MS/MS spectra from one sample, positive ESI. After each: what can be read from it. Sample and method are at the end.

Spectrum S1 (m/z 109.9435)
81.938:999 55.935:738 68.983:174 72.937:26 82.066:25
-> Likely inorganic or metal-containing ion. (p = 0.80).

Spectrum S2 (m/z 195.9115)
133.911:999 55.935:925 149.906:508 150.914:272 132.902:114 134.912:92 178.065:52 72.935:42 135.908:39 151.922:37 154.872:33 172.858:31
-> Likely inorganic or metal-containing ion. (p = 0.80).

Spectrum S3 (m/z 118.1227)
59.074:999 72.937:980 58.065:498[C3H8N+] 44.050:491[C2H6N+] 71.929:253 100.112:221[C6H14N+] 72.081:167[C4H10N+] 55.935:154 45.034:150[C2H5O+] 89.940:82 118.122:68[C6H16NO+ precursor] 73.938:64 74.098:40 67.936:40 60.986:28 71.072:25 100.943:24 76.933:23
-> Likely N,N-Diethylethanolamine, CCN(CC)CCO (C6H15NO, [M+H]+). (p = 0.84).
Chance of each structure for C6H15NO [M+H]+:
  N,N-Diethylethanolamine, CCN(CC)CCO, p=0.84
  not listed, p=0.16

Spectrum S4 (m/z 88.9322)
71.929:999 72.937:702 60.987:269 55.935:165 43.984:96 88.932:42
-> Likely inorganic or metal-containing ion. (p = 0.80).

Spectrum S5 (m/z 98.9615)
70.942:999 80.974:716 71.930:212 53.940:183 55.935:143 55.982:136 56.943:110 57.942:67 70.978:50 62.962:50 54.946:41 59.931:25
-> Likely inorganic or metal-containing ion. (p = 0.80).

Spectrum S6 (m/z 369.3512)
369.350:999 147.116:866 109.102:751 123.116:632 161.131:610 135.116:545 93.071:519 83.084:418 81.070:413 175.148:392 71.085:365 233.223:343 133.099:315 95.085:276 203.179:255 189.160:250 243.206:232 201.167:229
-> [M+H-2H2O]+ of C27H48O2; a weak lead is 5-beta-cholestan-3-beta,6-beta-diol, CC(C)CCCC(C)C1CCC2C3CC(O)C4CC(O)CCC4(C)C3CCC12C or something close to it.

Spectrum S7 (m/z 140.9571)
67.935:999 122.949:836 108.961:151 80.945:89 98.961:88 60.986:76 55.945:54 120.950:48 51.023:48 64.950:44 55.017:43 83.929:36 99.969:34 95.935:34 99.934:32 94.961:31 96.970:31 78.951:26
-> Likely inorganic or metal-containing ion. (p = 0.80).

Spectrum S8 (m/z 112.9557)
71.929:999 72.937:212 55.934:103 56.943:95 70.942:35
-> Likely inorganic or metal-containing ion. (p = 0.80).

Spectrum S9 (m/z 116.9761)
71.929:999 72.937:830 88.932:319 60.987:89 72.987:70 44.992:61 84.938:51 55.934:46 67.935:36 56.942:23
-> Likely inorganic or metal-containing ion. (p = 0.80).

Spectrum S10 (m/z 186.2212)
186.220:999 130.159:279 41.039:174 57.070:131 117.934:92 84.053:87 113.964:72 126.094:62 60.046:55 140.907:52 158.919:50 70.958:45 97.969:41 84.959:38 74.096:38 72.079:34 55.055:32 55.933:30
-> Ion formula C12H28N+; adduct and structure open.

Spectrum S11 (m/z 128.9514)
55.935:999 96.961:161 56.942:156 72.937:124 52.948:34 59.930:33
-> Likely inorganic or metal-containing ion. (p = 0.80).

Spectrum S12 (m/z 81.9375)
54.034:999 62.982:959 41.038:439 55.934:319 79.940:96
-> No confident match or formula.

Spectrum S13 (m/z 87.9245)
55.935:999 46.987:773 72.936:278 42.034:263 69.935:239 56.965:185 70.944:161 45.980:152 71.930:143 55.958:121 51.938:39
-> Likely inorganic or metal-containing ion. (p = 0.80).

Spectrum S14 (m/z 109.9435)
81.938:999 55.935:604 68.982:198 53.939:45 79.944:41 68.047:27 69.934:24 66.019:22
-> Likely inorganic or metal-containing ion. (p = 0.80).

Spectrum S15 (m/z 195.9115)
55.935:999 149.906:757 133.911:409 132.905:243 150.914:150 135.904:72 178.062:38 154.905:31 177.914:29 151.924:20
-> Likely inorganic or metal-containing ion. (p = 0.80).

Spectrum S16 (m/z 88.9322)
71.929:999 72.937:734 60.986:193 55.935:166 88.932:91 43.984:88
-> Likely inorganic or metal-containing ion. (p = 0.80).

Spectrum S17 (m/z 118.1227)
59.074:999 72.937:922 58.066:718[C3H8N+] 72.081:394[C4H10N+] 44.050:332[C2H6N+] 71.929:320 100.113:312[C6H14N+] 45.034:267[C2H5O+] 55.935:146 89.939:108 74.097:96[C4H12N+] 73.938:90 67.935:71 118.122:69[C6H16NO+ precursor] 46.065:39 76.932:35 68.943:34 62.982:31
-> Likely N,N-Diethylethanolamine, CCN(CC)CCO (C6H15NO, [M+H]+). (p = 0.84).
Chance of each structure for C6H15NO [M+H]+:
  N,N-Diethylethanolamine, CCN(CC)CCO, p=0.84
  not listed, p=0.16

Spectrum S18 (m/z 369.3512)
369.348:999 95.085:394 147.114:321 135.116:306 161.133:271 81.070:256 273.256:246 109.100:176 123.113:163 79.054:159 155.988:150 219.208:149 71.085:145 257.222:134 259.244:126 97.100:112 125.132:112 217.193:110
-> Fragments with one fitting formula: 161.133 C12H17+, 125.132 C9H17+, 95.085 C7H11+, 81.070 C6H9+, 79.054 C6H7+.

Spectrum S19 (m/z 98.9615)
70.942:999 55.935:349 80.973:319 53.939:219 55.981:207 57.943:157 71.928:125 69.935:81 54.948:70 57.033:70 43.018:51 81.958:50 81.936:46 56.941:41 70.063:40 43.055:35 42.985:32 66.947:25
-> Likely inorganic or metal-containing ion. (p = 0.80).

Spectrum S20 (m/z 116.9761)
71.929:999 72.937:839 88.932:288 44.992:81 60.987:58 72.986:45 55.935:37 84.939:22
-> Likely inorganic or metal-containing ion. (p = 0.80).

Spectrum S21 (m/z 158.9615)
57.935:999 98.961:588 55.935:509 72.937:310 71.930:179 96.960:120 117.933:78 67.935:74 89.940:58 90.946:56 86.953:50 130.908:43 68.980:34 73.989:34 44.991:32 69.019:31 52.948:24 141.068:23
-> Likely inorganic or metal-containing ion. (p = 0.80).

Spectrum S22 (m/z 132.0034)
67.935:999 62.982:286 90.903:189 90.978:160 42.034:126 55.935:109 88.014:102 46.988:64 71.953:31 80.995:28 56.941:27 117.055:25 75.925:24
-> Likely inorganic or metal-containing ion. (p = 0.80).

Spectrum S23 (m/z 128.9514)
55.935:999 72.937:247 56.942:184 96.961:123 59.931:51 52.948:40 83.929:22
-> Likely inorganic or metal-containing ion. (p = 0.80).

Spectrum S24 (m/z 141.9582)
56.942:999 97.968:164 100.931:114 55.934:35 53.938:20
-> Likely inorganic or metal-containing ion. (p = 0.80).

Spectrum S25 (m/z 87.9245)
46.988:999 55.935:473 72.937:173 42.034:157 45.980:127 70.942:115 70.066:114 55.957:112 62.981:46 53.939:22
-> Likely inorganic or metal-containing ion. (p = 0.80).

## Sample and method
Species: Homo sapiens
Mass spectrometer: 6545 Q-TOF LC/MS
Study: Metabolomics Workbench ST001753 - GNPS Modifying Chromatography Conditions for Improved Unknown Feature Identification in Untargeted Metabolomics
Keywords: GNPS
Repository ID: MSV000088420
